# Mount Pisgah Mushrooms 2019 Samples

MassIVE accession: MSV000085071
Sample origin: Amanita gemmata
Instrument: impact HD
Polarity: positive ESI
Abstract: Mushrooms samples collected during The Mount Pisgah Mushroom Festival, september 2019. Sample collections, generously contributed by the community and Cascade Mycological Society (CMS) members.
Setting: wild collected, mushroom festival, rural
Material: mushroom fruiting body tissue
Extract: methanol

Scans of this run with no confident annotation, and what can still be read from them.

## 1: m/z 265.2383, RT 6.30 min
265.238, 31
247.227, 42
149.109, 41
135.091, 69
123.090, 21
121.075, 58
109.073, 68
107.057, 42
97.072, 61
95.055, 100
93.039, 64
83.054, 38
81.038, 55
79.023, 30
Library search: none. No confident formula. Neutral losses: H2O to 247.227. Fragments with one fitting formula: 135.091 C8H11N2+.

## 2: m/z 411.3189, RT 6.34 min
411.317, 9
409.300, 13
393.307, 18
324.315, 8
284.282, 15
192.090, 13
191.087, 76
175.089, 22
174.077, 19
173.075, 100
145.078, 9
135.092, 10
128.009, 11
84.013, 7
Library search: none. No confident formula. Neutral losses: H2O to 393.307. Fragments with one fitting formula: 135.092 C8H11N2+.

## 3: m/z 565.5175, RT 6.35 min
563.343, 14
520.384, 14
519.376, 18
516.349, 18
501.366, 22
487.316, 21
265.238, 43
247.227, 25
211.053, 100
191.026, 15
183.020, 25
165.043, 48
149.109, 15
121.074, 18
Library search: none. No confident formula.

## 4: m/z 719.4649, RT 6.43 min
719.463, 41 C39H69NaO8P+ (precursor)
623.493, 12
622.489, 44
621.485, 100 C39H66NaO4+ (H3PO4 lost)
601.511, 12
600.507, 39
599.504, 47 C37H68NaO4+
577.517, 26 C37H69O4+
576.504, 13
575.502, 20
460.358, 14
439.218, 10
184.054, 10
120.939, 19
Ion formula probably C39H69NaO8P+. Estimated probability 0.51.

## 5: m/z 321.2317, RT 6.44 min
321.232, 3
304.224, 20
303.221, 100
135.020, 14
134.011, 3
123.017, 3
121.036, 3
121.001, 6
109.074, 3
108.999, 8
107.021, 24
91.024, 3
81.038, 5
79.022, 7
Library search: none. Formula candidates: C15H34N2O3P+ (score 0.20, explains 36%); C14H33N4O2S+ (score 0.19, explains 46%). Neutral losses: H2O to 303.221.

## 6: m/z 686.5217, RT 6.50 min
668.510, 8 C38H70NO8+ (H2O lost)
507.457, 6
506.453, 17
490.456, 7
489.445, 11
488.442, 26
340.275, 13 C24H36O+•
310.263, 5
280.251, 10
263.241, 23
262.239, 100 C14H32NO3+
245.211, 17 C14H29O3+
244.212, 17
233.210, 4 C13H29O3+
Likely the lipid HexCer 32:2;O3 (C38H71NO9, [M+H]+). Estimated probability 0.86.

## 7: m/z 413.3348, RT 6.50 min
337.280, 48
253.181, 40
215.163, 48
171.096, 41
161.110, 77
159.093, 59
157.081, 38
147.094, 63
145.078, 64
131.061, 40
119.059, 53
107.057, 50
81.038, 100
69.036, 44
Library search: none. No confident formula. Fragments with one fitting formula: 131.061 C8H7N2+.

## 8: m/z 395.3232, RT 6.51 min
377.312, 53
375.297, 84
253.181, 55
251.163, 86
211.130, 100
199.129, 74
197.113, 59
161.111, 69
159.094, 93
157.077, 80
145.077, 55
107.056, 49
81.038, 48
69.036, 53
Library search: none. No confident formula. Neutral losses: H2O to 377.312.

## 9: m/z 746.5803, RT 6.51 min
603.533, 20 C39H71O4+
567.517, 38
566.512, 100 C35H68NO4+
549.505, 19
548.502, 49 C35H66NO3+
530.491, 19
295.266, 16
294.267, 61
282.266, 24
277.240, 31 C18H31NO+•
276.254, 44 C15H34NO3+
272.245, 45
259.228, 34 C15H31O3+
184.052, 22 C12H8O2+•
Tentatively the lipid HexCer 35:1;O4 (C41H79NO10, [M+H]+). Estimated probability 0.51.

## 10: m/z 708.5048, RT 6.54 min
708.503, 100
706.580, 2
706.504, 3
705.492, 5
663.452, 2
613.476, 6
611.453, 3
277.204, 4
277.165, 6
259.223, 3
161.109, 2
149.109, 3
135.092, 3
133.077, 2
The ion is C38H71NNaO9+. This ion alone may not settle the call.

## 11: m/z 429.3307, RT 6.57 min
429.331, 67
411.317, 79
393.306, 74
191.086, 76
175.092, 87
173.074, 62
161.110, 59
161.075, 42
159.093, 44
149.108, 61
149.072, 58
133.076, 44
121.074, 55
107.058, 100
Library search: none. No confident formula. Fragments with one fitting formula: 133.076 C8H9N2+.

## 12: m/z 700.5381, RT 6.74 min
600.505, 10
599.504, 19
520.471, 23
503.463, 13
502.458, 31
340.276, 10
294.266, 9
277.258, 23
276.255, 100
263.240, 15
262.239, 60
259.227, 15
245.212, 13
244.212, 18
Ion formula probably C39H74NO9+.

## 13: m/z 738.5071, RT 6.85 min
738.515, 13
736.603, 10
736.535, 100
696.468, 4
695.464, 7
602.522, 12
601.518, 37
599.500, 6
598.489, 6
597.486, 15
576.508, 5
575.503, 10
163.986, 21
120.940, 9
Ion formula probably C39H74NNaO8P+.

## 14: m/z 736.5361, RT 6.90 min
736.536, 100 C40H75NNaO9+ (precursor)
601.518, 1
597.486, 1
575.501, 1
498.377, 1
496.326, 1
475.381, 1
474.377, 2 C26H52NO6+
236.132, 1
163.986, 1
Tentatively the lipid HexCer 34:2;O3 (C40H75NO9, [M+Na]+). This ion alone may not settle the call. Estimated probability 0.70.

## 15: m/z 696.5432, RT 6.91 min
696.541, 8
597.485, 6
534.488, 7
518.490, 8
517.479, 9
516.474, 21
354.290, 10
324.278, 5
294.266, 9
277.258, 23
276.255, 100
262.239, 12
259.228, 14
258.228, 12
Ion formula probably C40H74NO8+. This ion alone may not settle the call.

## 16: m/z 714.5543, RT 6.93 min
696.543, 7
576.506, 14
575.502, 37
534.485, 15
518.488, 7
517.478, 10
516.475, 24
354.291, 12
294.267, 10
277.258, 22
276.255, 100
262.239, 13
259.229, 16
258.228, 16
Ion formula probably C40H76NO9+.

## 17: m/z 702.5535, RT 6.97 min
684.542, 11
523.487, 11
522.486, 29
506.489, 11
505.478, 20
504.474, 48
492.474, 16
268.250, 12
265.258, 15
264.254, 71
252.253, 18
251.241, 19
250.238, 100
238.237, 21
Ion formula probably C39H76NO9+. Much of the strong signal is not assigned to this ion.

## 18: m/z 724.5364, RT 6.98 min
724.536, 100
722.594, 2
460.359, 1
Ion formula probably C39H75NNaO9+. This ion alone may not settle the call.

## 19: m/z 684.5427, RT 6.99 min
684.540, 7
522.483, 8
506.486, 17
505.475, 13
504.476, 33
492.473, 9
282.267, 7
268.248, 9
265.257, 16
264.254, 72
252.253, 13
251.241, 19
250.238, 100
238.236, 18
Ion formula probably C39H74NO8+. This ion alone may not settle the call. Much of the strong signal is not assigned to this ion.

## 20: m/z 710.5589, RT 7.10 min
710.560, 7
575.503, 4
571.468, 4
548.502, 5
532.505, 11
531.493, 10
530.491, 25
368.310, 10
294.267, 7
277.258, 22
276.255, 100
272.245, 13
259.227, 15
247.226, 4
Ion formula probably C41H76NO8+. A better scan would help confirm this.

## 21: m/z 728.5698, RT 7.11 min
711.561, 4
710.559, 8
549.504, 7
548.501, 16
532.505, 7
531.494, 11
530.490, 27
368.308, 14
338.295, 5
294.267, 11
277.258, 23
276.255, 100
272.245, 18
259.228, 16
Ion formula probably C41H78NO9+. A better scan would help confirm this.

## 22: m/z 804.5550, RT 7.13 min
804.555, 84 C44H80NNaO8P+ (precursor)
750.550, 28
747.492, 20 C41H73NaO8P+ (C3H7N lost)
746.484, 27
745.480, 68 C41H71NaO8P+ (C3H9N lost)
623.498, 21
622.489, 32
621.484, 82
600.508, 12
599.504, 34
276.254, 12 C15H34NO3+
184.052, 56
146.957, 100
86.065, 8
Ion formula probably C44H80NNaO8P+. A better scan would help confirm this. Estimated probability 0.72.

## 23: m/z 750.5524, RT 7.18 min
750.552, 100 C41H77NNaO9+ (precursor)
653.556, 1
631.554, 1
574.517, 1 C35H69NNaO3+
556.503, 2
496.326, 1
320.248, 1
298.260, 1
276.254, 3 C15H34NO3+
184.052, 1 C12H8O2+•
132.076, 1
Tentatively the lipid HexCer 35:2;O3 (C41H77NO9, [M+Na]+). A better scan would help confirm this. Estimated probability 0.65.

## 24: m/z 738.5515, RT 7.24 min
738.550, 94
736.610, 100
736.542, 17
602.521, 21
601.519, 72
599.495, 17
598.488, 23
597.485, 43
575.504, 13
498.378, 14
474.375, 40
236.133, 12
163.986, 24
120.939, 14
Ion formula probably C40H77NNaO9+. This ion alone may not settle the call.

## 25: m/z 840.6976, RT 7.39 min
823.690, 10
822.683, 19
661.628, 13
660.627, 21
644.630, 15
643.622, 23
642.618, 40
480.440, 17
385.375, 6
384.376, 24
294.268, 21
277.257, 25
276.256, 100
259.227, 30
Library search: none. No confident formula. Neutral losses: H2O to 822.683.

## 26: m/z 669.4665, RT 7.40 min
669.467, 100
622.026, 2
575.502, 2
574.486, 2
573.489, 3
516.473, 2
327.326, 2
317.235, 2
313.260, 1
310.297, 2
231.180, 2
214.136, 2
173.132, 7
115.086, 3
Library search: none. No confident formula. Fragments with one fitting formula: 173.132 C13H17+, 115.086 C5H11N2O+.

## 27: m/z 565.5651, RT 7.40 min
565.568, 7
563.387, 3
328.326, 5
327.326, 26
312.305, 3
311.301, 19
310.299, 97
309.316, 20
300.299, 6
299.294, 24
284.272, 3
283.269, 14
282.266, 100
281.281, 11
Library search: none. Formula candidates: C36H73N2O2+ (score 0.32, explains 56%).

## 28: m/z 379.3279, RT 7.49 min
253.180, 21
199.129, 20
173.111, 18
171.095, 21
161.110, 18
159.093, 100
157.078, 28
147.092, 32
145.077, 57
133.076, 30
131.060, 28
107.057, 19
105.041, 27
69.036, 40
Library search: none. No confident formula. Fragments with one fitting formula: 133.076 C8H9N2+, 131.060 C8H7N2+.

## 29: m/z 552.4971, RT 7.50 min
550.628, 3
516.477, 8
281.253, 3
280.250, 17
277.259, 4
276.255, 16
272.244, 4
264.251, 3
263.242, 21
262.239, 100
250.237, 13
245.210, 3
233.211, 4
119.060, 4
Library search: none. Formula candidates: C34H66NO4+ (score 0.68, explains 34%). Top candidate: [M+H]+ of C34H65NO4. Under C34H66NO4+: fragment formulas: 516.477 C34H62NO2+, 262.239 C14H32NO3+.
